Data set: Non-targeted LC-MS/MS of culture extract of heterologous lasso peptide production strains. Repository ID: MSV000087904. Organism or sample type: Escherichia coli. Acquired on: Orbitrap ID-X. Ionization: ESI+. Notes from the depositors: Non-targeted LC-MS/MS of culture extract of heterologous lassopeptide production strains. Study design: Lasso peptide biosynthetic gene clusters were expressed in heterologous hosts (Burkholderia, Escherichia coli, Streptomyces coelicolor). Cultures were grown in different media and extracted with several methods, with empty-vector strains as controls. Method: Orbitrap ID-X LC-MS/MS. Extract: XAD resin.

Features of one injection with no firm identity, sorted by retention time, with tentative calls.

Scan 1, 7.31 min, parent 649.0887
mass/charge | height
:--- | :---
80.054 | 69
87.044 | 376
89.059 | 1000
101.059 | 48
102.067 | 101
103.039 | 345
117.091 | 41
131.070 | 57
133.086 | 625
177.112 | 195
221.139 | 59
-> Tentative formulas, best first: C24H25O21+ (85% of fragment height). If right, neutral C24H24O21, [M+H]+. Under C24H25O21+: main product ions: 177.112 C8H17O4+, 131.070 C6H11O3+, 117.091 C6H13O2+, 103.039 C4H7O3+, 101.059 C5H9O2+, 89.059 C4H9O2+, 87.044 C4H7O2+.

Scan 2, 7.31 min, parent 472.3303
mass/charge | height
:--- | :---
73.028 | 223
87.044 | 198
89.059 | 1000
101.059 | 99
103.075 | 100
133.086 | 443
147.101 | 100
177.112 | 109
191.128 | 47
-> By mass alone: 147.101 C7H15O3+, 89.059 C4H9O2+, 87.044 C4H7O2+, 73.028 C3H5O2+. Often a marker: 89.059 (polyethylene glycol unit); isomers are possible.

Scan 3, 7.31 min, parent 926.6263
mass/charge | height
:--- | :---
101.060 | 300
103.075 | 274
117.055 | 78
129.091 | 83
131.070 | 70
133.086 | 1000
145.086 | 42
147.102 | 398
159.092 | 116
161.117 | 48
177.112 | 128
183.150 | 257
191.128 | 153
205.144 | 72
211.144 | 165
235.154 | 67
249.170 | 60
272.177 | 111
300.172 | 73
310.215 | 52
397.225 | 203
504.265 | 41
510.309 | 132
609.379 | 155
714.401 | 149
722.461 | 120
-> By mass alone: 159.092 C10H11N2+, 147.102 C7H15O3+, 131.070 C6H11O3+, 129.091 C7H13O2+, 117.055 C5H9O3+, 103.075 C5H11O2+, 101.060 C5H9O2+.

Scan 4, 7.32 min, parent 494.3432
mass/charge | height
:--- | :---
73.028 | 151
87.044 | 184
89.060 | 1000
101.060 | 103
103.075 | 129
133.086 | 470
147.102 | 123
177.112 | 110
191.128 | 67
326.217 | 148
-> By mass alone: 147.102 C7H15O3+, 103.075 C5H11O2+, 101.060 C5H9O2+, 89.060 C4H9O2+, 87.044 C4H7O2+, 73.028 C3H5O2+. Often a marker: 89.060 (polyethylene glycol unit); isomers are possible.

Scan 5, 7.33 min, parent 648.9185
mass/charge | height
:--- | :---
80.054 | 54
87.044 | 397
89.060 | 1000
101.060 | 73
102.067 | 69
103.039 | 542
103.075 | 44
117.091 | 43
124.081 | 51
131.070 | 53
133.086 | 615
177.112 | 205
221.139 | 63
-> By mass alone: 131.070 C6H11O3+, 103.039 C4H7O3+, 101.060 C5H9O2+, 89.060 C4H9O2+, 87.044 C4H7O2+. Often a marker: 89.060 (polyethylene glycol unit); isomers are possible.

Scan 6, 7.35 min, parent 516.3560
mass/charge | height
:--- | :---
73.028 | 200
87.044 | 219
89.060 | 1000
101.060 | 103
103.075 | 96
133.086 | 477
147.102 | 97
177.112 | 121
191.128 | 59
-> Best ion formula, uncertain: C24H54NO8S+. The call may need more than this one scan.
Annotated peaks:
- m/z 73.028 C3H5O2+
- m/z 87.044 C4H7O2+
- m/z 89.060 C4H9O2+
- m/z 101.060 C5H9O2+
- m/z 103.075 C5H11O2+
- m/z 147.102 C7H15O3+
- m/z 177.112 C8H17O4+
- m/z 191.128 C9H19O4+

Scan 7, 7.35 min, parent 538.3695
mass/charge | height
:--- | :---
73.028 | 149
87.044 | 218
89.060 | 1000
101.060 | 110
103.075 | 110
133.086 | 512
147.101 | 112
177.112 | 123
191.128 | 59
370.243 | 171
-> By mass alone: 147.101 C7H15O3+, 103.075 C5H11O2+, 101.060 C5H9O2+, 89.060 C4H9O2+, 87.044 C4H7O2+, 73.028 C3H5O2+. Often a marker: 89.060 (polyethylene glycol unit); isomers are possible.

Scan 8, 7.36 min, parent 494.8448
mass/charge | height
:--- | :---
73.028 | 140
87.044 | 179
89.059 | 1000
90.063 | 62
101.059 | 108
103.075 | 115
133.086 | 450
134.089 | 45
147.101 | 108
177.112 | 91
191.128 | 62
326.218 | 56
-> By mass alone: 147.101 C7H15O3+, 89.059 C4H9O2+, 87.044 C4H7O2+, 73.028 C3H5O2+. Often a marker: 89.059 (polyethylene glycol unit); isomers are possible.

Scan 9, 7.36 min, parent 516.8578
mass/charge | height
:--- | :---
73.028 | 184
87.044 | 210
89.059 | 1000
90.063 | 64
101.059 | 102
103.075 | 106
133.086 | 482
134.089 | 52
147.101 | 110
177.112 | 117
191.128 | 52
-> By mass alone: 147.101 C7H15O3+, 89.059 C4H9O2+, 87.044 C4H7O2+, 73.028 C3H5O2+. Often a marker: 89.059 (polyethylene glycol unit); isomers are possible.

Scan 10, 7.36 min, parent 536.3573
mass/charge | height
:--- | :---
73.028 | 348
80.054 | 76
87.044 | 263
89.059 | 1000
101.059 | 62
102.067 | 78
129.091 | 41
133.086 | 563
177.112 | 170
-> Best ion formula, uncertain: C30H50NO7+. The call may need more than this one scan.
Annotated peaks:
- m/z 73.028 C3H5O2+
- m/z 87.044 C4H7O2+
- m/z 101.059 C5H9O2+
- m/z 129.091 C7H13O2+

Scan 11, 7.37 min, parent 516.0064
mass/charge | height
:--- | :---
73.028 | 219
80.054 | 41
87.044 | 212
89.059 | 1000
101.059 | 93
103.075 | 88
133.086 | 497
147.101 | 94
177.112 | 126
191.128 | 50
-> By mass alone: 147.101 C7H15O3+, 89.059 C4H9O2+, 87.044 C4H7O2+, 73.028 C3H5O2+. Often a marker: 89.059 (polyethylene glycol unit); isomers are possible.

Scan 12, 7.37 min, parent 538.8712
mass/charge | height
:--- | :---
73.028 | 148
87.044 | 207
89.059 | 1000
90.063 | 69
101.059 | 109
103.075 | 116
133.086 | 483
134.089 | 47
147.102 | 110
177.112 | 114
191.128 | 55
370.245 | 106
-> By mass alone: 147.102 C7H15O3+, 89.059 C4H9O2+, 87.044 C4H7O2+, 73.028 C3H5O2+. Often a marker: 89.059 (polyethylene glycol unit); isomers are possible.

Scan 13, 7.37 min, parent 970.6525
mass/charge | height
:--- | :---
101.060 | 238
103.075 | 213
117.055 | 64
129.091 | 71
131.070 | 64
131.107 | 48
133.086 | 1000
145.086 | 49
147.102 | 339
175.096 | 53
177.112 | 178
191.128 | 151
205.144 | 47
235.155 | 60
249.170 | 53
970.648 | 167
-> By mass alone: 147.102 C7H15O3+, 131.070 C6H11O3+, 129.091 C7H13O2+, 117.055 C5H9O3+, 103.075 C5H11O2+, 101.060 C5H9O2+.

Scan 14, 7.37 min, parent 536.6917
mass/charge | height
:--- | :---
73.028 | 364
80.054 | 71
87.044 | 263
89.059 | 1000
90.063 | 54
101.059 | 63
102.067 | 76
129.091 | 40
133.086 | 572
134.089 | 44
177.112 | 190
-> By mass alone: 89.059 C4H9O2+, 87.044 C4H7O2+, 73.028 C3H5O2+. Often a marker: 89.059 (polyethylene glycol unit); isomers are possible.

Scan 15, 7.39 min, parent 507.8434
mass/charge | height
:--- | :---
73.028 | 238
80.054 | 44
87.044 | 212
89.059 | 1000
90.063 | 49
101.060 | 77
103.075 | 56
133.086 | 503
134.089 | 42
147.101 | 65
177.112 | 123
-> By mass alone: 147.101 C7H15O3+, 101.060 C5H9O2+, 89.059 C4H9O2+, 87.044 C4H7O2+, 73.028 C3H5O2+. Often a marker: 89.059 (polyethylene glycol unit); isomers are possible.

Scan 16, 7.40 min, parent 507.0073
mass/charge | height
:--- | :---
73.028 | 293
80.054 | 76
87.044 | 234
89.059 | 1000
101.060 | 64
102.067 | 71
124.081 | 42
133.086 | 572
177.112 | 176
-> By mass alone: 89.059 C4H9O2+, 87.044 C4H7O2+, 73.028 C3H5O2+. Often a marker: 89.059 (polyethylene glycol unit); isomers are possible.
